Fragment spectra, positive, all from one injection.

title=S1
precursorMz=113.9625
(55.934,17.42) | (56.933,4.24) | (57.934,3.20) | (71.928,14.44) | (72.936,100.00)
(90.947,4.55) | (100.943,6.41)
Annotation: Likely inorganic or metal-containing ion. Retention 1177 s.

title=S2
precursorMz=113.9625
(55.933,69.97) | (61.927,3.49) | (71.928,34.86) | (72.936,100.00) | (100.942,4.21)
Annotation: Likely inorganic or metal-containing ion. Retention 1178 s.

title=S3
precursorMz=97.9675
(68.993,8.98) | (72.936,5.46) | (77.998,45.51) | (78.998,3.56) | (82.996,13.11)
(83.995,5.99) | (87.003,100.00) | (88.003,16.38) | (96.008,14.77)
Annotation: Likely inorganic or metal-containing ion. A better scan would help confirm this. Retention 1178 s.

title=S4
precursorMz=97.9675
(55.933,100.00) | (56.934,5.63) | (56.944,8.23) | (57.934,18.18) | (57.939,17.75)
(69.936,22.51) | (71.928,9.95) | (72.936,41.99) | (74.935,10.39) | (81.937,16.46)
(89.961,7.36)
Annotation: Likely inorganic or metal-containing ion. Retention 1178 s.

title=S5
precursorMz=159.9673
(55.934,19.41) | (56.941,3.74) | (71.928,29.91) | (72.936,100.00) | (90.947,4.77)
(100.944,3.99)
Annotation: Likely inorganic or metal-containing ion. Retention 1179 s.

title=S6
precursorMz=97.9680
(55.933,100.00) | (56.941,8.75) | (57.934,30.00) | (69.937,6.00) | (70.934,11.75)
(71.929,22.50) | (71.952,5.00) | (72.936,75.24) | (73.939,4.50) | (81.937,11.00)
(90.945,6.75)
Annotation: Likely inorganic or metal-containing ion. Retention 1180 s.

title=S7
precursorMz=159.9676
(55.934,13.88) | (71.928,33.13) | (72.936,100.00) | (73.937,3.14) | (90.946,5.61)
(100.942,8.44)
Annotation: Likely inorganic or metal-containing ion. Retention 1181 s.

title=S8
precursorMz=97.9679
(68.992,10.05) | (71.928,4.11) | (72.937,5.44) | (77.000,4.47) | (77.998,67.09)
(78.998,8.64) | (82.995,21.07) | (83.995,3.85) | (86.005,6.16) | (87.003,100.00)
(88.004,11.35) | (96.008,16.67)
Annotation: Likely inorganic or metal-containing ion. A better scan would help confirm this. Retention 1182 s.

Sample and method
MS platform: impact
This injection: method: RP UPLC C18, Bruker impact II qTOF; run type: blank
Project: qTOF data for P. camemberti grown with E. coli or P. psychrophila
MassIVE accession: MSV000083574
